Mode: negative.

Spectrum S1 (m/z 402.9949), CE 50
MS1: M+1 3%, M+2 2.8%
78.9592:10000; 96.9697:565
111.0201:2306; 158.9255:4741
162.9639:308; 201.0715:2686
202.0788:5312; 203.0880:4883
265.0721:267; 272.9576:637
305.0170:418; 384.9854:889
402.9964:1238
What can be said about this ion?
[M-H]- of C9H14N2O12P2, probably Uridine 5'-diphosphate, O=c1ccn(C2OC(COP(=O)(O)OP(=O)(O)O)C(O)C2O)c(=O)[nH]1. Eluted at 399 s.

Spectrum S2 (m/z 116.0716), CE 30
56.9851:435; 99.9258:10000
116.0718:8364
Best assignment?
Ion formula C5H10NO2-; adduct and structure open. This scan alone may not settle the call. Eluted at 399 s.

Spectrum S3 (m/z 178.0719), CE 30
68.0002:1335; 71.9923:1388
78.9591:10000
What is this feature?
Ion formula probably C6H12NO5-. Eluted at 400 s.

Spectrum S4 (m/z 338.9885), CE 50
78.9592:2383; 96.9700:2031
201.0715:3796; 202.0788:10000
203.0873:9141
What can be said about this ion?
Ion formula probably C6H13O12P2-. Some main peaks are unassigned, so the spectrum may be mixed. Eluted at 400 s.

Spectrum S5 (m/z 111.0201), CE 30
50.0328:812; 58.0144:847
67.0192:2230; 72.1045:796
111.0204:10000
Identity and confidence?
Likely formula C4H4N2O2 ([M-H]-, ion C4H3N2O2-). Eluted at 400 s.

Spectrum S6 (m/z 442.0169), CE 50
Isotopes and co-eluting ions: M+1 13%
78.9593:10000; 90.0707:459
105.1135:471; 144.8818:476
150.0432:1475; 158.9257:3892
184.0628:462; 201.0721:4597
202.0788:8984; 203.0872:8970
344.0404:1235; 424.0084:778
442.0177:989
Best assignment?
Precursor loses H3PO4 to 344.0404. Candidate ion formulas, none certain: C16H13NO12P- 0.24. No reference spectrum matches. Eluted at 401 s.

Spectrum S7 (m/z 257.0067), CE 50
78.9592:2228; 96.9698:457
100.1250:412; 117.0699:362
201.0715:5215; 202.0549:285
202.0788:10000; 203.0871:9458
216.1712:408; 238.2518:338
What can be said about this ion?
Ion formula probably C6H10O9P-. This ion alone may not settle the call. Some main peaks are unassigned, so the spectrum may be mixed. The spectrum may be mixed. Eluted at 401 s.

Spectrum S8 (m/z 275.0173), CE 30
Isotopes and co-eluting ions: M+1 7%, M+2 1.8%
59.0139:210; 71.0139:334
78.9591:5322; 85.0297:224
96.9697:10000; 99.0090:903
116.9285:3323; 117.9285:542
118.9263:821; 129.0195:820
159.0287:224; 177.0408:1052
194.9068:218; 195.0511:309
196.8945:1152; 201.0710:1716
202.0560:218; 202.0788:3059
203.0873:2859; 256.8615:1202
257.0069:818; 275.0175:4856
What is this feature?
Ion formula probably C6H12O10P-. This spectrum alone may not be enough to confirm it. Eluted at 401 s.
Peak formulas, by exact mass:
- 275.0175 precursor
- 257.0069 C6H10O9P- (loss of H2O)
- 177.0408 C6H9O6- (loss of H3PO4)
- 129.0195 C5H5O4-
- 99.0090 C4H3O3-
- 96.9697 H2O4P-
- 78.9591 O3P-
Structure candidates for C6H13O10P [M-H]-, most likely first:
- 6-phosphogluconic acid, O=C(O)C(O)C(O)C(O)C(O)COP(=O)(O)O (17%)
- 2,3,4,6-tetrahydroxy-5-phosphonooxyhexanoic acid, O=C(O)C(O)C(O)C(O)C(CO)OP(=O)(O)O (7%)
- 3,4,5,6-tetrahydroxy-2-phosphonooxyhexanoic acid, O=C(O)C(OP(=O)(O)O)C(O)C(O)C(O)CO (4%)
- 2-Carboxyarabinitol 5-phosphate, O=C(O)C(O)(CO)C(O)C(O)COP(=O)(O)O (3%)
- phospho gluconate, O=C(OP(=O)(O)O)C(O)C(O)C(O)C(O)CO (3%)
- something else (66%)

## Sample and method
MS platform: Thermo Orbitrap Exploris 120
Preparation in this study: Cells extracted with cold 80% methanol, sonicated, dried under nitrogen and reconstituted. HILIC ( Atlantis Premier BEH Z-HILIC) on Orbitrap Exploris 120, negative ESI, m/z 70-1050, MS2 HCD.
Run type: pooled QC
This injection: material: Colon; chromatography: HILIC; Atlantis Premier BEH Z-HILIC Column (2.1 × 100 mm, 1.7 μm)
Study: Metabolic Flux Analysis of Glycolysis and the Pentose Phosphate Pathway Using U-¹³C-Glucose Stable Isotope Tracing in WT type and TIGAR-knockout HIEC-6 cells
Repository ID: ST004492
